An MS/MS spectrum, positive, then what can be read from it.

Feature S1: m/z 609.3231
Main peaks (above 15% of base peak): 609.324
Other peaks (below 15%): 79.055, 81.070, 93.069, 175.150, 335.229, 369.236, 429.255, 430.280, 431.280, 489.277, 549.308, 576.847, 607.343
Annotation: Low-mass fragments fit 81.070 C6H9+, 79.055 C6H7+. RT = 210 s

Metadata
MS platform: maXis
Sample metadata: run type: blank
Study: AMG 500 09202016
MassIVE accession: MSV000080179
